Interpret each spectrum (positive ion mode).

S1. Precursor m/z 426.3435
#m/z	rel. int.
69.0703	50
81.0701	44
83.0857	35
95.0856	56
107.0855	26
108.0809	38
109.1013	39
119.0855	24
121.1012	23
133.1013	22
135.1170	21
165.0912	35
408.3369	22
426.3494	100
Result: Fragments with one fitting formula: 165.0912 C10H13O2+, 119.0855 C9H11+, 109.1013 C8H13+, 108.0809 C7H10N+, 107.0855 C8H11+, 95.0856 C7H11+, 83.0857 C6H11+, 81.0701 C6H9+, 69.0703 C5H9+. No formula scored well. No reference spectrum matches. Retention time: 7.1 min.

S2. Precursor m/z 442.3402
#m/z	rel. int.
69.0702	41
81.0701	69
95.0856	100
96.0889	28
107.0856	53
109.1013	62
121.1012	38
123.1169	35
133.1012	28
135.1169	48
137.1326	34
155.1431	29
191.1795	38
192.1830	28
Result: C29H45O3+; most likely C29H44O3 as [M+H]+. No structure assigned. Class: Prenol lipids. The selected precursor is its M+1 isotope peak. (p = 0.76). Retention time: 7.1 min.

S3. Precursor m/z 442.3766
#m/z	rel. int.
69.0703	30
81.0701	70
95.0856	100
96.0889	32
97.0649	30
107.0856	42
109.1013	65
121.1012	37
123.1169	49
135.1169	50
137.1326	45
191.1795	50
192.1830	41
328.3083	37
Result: Composition C30H49O2+; not identified further. Class: Prenol lipids. The selected precursor is its M+1 isotope peak. (p = 0.98). Retention time: 7.1 min.

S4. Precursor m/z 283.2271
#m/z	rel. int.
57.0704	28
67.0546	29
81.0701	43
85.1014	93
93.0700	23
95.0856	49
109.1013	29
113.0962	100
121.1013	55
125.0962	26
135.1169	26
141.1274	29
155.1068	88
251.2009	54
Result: A weak lead: FA 16:2;O methyl ester, C17H30O3, [M+H]+. (p = 0.61). Retention time: 7.1 min.
Peak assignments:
  57.0704 C4H9+
  67.0546 C5H7+
  81.0701 C6H9+
  85.1014 C6H13+
  93.0700 C7H9+
  95.0856 C7H11+
  109.1013 C8H13+
  113.0962 C7H13O+
  125.0962 C8H13O+
  141.1274 C9H17O+
  155.1068 C9H15O2+
  251.2009 C16H27O2+

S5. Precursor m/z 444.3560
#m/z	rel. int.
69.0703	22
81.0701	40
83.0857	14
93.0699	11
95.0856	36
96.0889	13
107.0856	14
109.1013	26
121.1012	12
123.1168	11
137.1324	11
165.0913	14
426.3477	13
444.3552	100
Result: Fragments with one fitting formula: 165.0913 C10H13O2+, 137.1324 C10H17+, 109.1013 C8H13+, 107.0856 C8H11+, 95.0856 C7H11+, 93.0699 C7H9+, 83.0857 C6H11+, 81.0701 C6H9+, 69.0703 C5H9+. No formula scored well. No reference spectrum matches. Retention time: 7.2 min.

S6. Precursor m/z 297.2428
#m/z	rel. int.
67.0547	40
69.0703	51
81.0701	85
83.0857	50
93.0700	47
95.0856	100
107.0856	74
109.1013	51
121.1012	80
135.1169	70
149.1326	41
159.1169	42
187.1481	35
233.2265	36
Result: A weak lead: FA 18:1;O2, C18H34O4, [M+H-H2O]+. (p = 0.53). Retention time: 7.2 min.
Peak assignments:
  67.0547 C5H7+
  69.0703 C5H9+
  81.0701 C6H9+
  83.0857 C6H11+
  93.0700 C7H9+
  95.0856 C7H11+
  107.0856 C8H11+
  109.1013 C8H13+
  149.1326 C11H17+
  233.2265 C17H29+

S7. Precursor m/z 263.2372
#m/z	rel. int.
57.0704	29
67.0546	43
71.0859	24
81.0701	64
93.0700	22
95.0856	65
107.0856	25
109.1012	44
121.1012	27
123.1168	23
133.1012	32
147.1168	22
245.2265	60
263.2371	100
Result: Composition C18H31O+; not identified further. Class: Fatty Acyls. (p = 1.00). Retention time: 7.2 min.
Peak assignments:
  57.0704 C4H9+
  67.0546 C5H7+
  71.0859 C5H11+
  81.0701 C6H9+
  93.0700 C7H9+
  95.0856 C7H11+
  107.0856 C8H11+
  109.1012 C8H13+
  245.2265 C18H29+
  263.2371 C18H31O+ precursor

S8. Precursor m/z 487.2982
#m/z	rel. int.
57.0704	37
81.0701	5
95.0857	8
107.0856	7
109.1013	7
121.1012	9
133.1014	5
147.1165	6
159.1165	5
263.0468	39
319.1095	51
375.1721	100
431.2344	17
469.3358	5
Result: Ion formula probably C29H44O4P+. (p = 0.66). Retention time: 7.2 min.
Peak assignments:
  57.0704 C4H9+
  81.0701 C6H9+
  95.0857 C7H11+
  107.0856 C8H11+
  109.1013 C8H13+
  263.0468 C13H12O4P+
  319.1095 C17H20O4P+
  375.1721 C21H28O4P+
  431.2344 C25H36O4P+
Possible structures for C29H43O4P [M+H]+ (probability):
  CC(C)(C)c1cc2c(c(C(C)(C)C)c1)OP(=O)(O)Oc1c(cc(C(C)(C)C)cc1C(C)(C)C)C2: 30%
  COP1(=O)Oc2c(cc(C(C)(C)C)cc2C(C)(C)C)-c2cc(C(C)(C)C)cc(C(C)(C)C)c2O1: 5%
  CC(C)(C)c1ccc2c(C(C)(C)C)c1Cc1c(C(C)(C)C)ccc(c1C(C)(C)C)OP(=O)(O)O2: 4%
  CC(C)(C)c1cc(C(C)(C)C)c2cc1Cc1cc(c(C(C)(C)C)cc1C(C)(C)C)OP(=O)(O)O2: 4%
  something else: 57%

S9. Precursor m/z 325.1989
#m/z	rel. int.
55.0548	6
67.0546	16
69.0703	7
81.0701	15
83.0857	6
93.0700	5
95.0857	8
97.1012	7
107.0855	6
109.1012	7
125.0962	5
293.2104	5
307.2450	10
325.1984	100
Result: C16H30NaO5+; most likely C16H30O5 as [M+Na]+. No structure assigned. Another ion of the same compound would help confirm this. (p = 0.71). Retention time: 7.2 min.
Peak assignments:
  55.0548 C4H7+
  67.0546 C5H7+
  69.0703 C5H9+
  81.0701 C6H9+
  83.0857 C6H11+
  93.0700 C7H9+
  95.0857 C7H11+
  97.1012 C7H13+
  107.0855 C8H11+
  109.1012 C8H13+
  125.0962 C8H13O+
  325.1984 C16H30NaO5+ precursor

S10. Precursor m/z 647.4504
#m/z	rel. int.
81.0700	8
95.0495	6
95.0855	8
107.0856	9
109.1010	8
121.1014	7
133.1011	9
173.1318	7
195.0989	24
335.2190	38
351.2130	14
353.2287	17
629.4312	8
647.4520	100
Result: Ion formula probably C36H64NaO8+. This scan alone may not settle the call. (p = 0.73). Retention time: 7.3 min.
Peak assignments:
  81.0700 C6H9+
  95.0495 C6H7O+
  95.0855 C7H11+
  107.0856 C8H11+
  109.1010 C8H13+
  195.0989 C9H16NaO3+
  335.2190 C18H32NaO4+
  351.2130 C18H32NaO5+
  353.2287 C18H34NaO5+
  647.4520 C36H64NaO8+ precursor

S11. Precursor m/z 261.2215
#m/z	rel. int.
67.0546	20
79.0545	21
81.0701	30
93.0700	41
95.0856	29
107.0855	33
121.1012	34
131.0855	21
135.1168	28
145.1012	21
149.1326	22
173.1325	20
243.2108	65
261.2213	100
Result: A weak lead: FA 18:3, C18H30O2, [M+H-H2O]+. (p = 0.54). Retention time: 7.3 min.
Peak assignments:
  67.0546 C5H7+
  79.0545 C6H7+
  81.0701 C6H9+
  93.0700 C7H9+
  95.0856 C7H11+
  107.0855 C8H11+
  149.1326 C11H17+
  243.2108 C18H27+
  261.2213 C18H29O+ precursor

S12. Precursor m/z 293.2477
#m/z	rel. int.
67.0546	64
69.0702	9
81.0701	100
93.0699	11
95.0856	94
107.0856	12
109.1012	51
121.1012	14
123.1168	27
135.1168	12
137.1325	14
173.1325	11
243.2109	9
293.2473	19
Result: A weak lead: FA 18:3 methyl ester, C19H32O2, [M+H]+. (p = 0.59). Retention time: 7.3 min.
Peak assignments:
  67.0546 C5H7+
  69.0702 C5H9+
  81.0701 C6H9+
  93.0699 C7H9+
  95.0856 C7H11+
  107.0856 C8H11+
  109.1012 C8H13+
  137.1325 C10H17+
  243.2109 C18H27+
  293.2473 C19H33O2+ precursor

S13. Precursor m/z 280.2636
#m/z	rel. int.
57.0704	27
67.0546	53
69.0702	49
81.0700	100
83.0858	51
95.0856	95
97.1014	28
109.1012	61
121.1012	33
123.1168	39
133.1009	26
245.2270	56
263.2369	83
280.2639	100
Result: Composition C18H34NO+; not identified further. Class: Fatty Acyls. (p = 1.00). Retention time: 7.4 min.
Peak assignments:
  57.0704 C4H9+
  67.0546 C5H7+
  69.0702 C5H9+
  81.0700 C6H9+
  83.0858 C6H11+
  95.0856 C7H11+
  97.1014 C7H13+
  109.1012 C8H13+
  245.2270 C18H29+
  263.2369 C18H31O+
  280.2639 C18H34NO+ precursor

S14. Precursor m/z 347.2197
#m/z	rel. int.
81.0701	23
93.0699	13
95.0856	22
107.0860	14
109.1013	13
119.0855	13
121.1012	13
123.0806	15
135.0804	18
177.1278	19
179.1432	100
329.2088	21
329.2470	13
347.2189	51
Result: Ion formula probably C19H32NaO4+. Another ion of the same compound would help confirm this. (p = 0.66). Retention time: 7.4 min.
Peak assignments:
  81.0701 C6H9+
  93.0699 C7H9+
  95.0856 C7H11+
  107.0860 C8H11+
  109.1013 C8H13+
  119.0855 C9H11+
  177.1278 C12H17O+
  179.1432 C12H19O+
  329.2088 C19H30NaO3+
  347.2189 C19H32NaO4+ precursor

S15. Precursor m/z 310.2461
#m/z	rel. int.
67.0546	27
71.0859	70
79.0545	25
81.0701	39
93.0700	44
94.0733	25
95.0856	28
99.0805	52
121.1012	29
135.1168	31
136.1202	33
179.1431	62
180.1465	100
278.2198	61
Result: Ion formula probably C19H33O3+. The selected precursor is its M+1 isotope peak. (p = 0.90). Retention time: 7.5 min.

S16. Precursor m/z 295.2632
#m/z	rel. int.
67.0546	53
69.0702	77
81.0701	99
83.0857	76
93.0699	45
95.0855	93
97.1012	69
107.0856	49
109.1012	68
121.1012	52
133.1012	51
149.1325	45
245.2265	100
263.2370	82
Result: A weak lead: FA 18:1;O methyl ester, C19H36O3, [M+H-H2O]+. (p = 0.66). Retention time: 7.6 min.
Peak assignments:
  67.0546 C5H7+
  69.0702 C5H9+
  81.0701 C6H9+
  83.0857 C6H11+
  93.0699 C7H9+
  95.0855 C7H11+
  97.1012 C7H13+
  107.0856 C8H11+
  109.1012 C8H13+
  149.1325 C11H17+
  245.2265 C18H29+
  263.2370 C18H31O+

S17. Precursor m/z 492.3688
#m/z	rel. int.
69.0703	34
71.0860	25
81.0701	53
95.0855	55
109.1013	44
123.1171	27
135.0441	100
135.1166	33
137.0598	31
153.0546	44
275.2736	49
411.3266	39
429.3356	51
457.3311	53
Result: C29H50NO5+; most likely C29H46O5 as [M+NH4]+. No structure assigned. (p = 0.76). Retention time: 7.6 min.
Peak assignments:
  69.0703 C5H9+
  71.0860 C5H11+
  81.0701 C6H9+
  95.0855 C7H11+
  109.1013 C8H13+
  135.0441 C8H7O2+
  137.0598 C8H9O2+
  153.0546 C8H9O3+
  275.2736 C20H35+
  411.3266 C28H43O2+
  429.3356 C28H45O3+
  457.3311 C29H45O4+

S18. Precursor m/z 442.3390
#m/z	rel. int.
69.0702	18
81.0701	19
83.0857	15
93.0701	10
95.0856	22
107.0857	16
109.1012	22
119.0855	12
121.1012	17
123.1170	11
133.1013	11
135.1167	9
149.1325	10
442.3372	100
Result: Ion formula probably C29H45O3+. The selected precursor is its M+1 isotope peak. (p = 0.88). Retention time: 7.6 min.

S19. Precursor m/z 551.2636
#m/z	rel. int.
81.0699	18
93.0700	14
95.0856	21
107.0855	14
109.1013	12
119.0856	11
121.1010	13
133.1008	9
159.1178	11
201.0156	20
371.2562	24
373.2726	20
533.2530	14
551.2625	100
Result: Ion formula probably C32H39O8+. (p = 0.55). Retention time: 7.7 min.
Peak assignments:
  81.0699 C6H9+
  93.0700 C7H9+
  95.0856 C7H11+
  107.0855 C8H11+
  109.1013 C8H13+
  119.0856 C9H11+
  533.2530 C32H37O7+
  551.2625 C32H39O8+ precursor

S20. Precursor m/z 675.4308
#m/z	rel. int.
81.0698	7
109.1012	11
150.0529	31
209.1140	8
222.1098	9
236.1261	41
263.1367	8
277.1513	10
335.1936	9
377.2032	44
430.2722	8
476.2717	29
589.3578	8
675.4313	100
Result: C34H60N4NaO8+; most likely C34H60N4O8 as [M+Na]+. No structure assigned. Class: Peptidomimetics. Another ion of the same compound would help confirm this. (p = 0.83). Retention time: 7.7 min.
Peak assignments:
  81.0698 C6H9+
  109.1012 C8H13+
  150.0529 C6H9NNaO2+
  222.1098 C10H17NNaO3+
  236.1261 C11H19NNaO3+
  263.1367 C12H20N2NaO3+
  277.1513 C10H21N4O5+
  377.2032 C15H29N4O7+
  430.2722 C26H38O5+•
  476.2717 C23H39N3NaO6+
  675.4313 C34H60N4NaO8+ precursor

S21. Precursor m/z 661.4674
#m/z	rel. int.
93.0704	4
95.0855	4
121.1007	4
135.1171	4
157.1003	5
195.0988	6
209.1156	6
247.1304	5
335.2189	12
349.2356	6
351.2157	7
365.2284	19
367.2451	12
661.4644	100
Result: Fragments with one fitting formula: 95.0855 C7H11+, 93.0704 C7H9+. No formula scored well. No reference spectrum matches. Retention time: 7.8 min.

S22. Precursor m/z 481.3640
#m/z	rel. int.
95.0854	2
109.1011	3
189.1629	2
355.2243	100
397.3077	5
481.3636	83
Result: Formula candidates: C25H54O6P+ (91% of fragment height). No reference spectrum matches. Retention time: 7.8 min.

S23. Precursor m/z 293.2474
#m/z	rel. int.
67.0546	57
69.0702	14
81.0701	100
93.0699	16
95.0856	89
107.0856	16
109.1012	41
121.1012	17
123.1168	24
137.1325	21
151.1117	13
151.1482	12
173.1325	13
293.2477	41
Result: A weak lead: FA 18:3 methyl ester, C19H32O2, [M+H]+. (p = 0.59). Retention time: 7.9 min.
Peak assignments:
  67.0546 C5H7+
  69.0702 C5H9+
  81.0701 C6H9+
  93.0699 C7H9+
  95.0856 C7H11+
  107.0856 C8H11+
  109.1012 C8H13+
  137.1325 C10H17+
  151.1117 C10H15O+
  151.1482 C11H19+
  293.2477 C19H33O2+ precursor

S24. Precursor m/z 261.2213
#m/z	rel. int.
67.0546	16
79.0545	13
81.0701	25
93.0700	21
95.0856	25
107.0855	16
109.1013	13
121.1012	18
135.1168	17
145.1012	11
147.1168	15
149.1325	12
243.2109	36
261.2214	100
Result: A weak lead: FA 18:3, C18H30O2, [M+H-H2O]+. (p = 0.53). Retention time: 7.9 min.
Peak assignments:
  67.0546 C5H7+
  79.0545 C6H7+
  81.0701 C6H9+
  93.0700 C7H9+
  95.0856 C7H11+
  107.0855 C8H11+
  109.1013 C8H13+
  149.1325 C11H17+
  243.2109 C18H27+
  261.2214 C18H29O+ precursor

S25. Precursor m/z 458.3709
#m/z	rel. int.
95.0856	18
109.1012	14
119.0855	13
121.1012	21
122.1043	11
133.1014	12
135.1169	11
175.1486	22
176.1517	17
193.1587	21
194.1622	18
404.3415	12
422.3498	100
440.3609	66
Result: Composition C30H49O3+; not identified further. The selected precursor is its M+1 isotope peak. Retention time: 7.9 min.

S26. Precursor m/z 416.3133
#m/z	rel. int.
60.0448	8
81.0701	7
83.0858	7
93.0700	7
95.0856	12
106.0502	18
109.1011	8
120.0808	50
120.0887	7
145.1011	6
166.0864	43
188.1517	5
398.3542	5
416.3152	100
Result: Fragments with one fitting formula: 120.0808 C8H10N+, 109.1011 C8H13+, 106.0502 C3H8NO3+, 95.0856 C7H11+, 93.0700 C7H9+, 83.0858 C6H11+, 81.0701 C6H9+, 60.0448 C2H6NO+. Possible markers: 120.0808 (phenylalanine immonium). No formula scored well. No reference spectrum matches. Retention time: 7.9 min.

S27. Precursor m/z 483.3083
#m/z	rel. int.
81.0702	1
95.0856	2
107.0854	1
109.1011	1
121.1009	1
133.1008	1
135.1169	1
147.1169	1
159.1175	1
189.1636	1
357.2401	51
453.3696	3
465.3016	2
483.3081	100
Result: Ion formula probably C28H44NaO5+. Another ion of the same compound would help confirm this. (p = 0.81). Retention time: 7.9 min.
Peak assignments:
  357.2401 C21H34NaO3+
  483.3081 C28H44NaO5+ precursor

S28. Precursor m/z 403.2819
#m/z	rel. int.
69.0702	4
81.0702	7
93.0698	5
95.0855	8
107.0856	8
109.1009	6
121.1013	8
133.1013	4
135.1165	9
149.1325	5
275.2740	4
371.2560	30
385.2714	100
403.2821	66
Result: C23H40NaO4+; most likely C23H40O4 as [M+Na]+. No structure assigned. (p = 0.89). Retention time: 8.0 min.
Peak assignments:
  69.0702 C5H9+
  81.0702 C6H9+
  93.0698 C7H9+
  95.0855 C7H11+
  107.0856 C8H11+
  109.1009 C8H13+
  149.1325 C11H17+
  371.2560 C22H36NaO3+
  385.2714 C23H38NaO3+
  403.2821 C23H40NaO4+ precursor

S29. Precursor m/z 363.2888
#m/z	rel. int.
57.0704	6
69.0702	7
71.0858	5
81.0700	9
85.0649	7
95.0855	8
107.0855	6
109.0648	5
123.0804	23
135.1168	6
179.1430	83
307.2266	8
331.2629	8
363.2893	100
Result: [M+H]+ of C23H38O3; a weak lead is methyl 11-(3,4-dimethyl-5-pentylfuran-2-yl)undec-10-enoate, CCCCCc1oc(C=CCCCCCCCCC(=O)OC)c(C)c1C or something close to it. Class: Fatty Acyls. (p = 0.56). Retention time: 8.0 min.
Peak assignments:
  57.0704 C4H9+
  69.0702 C5H9+
  71.0858 C5H11+
  81.0700 C6H9+
  85.0649 C5H9O+
  95.0855 C7H11+
  107.0855 C8H11+
  109.0648 C7H9O+
  179.1430 C12H19O+
  307.2266 C19H31O3+
  331.2629 C22H35O2+
  363.2893 C23H39O3+ precursor
Possible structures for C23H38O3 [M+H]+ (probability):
  methyl 11-(3,4-dimethyl-5-pentylfuran-2-yl)undec-10-enoate, CCCCCc1oc(C=CCCCCCCCCC(=O)OC)c(C)c1C: 56%
  something else: 44%

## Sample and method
Source given for the study: environmental samples
Instrument: Q Exactive
Sample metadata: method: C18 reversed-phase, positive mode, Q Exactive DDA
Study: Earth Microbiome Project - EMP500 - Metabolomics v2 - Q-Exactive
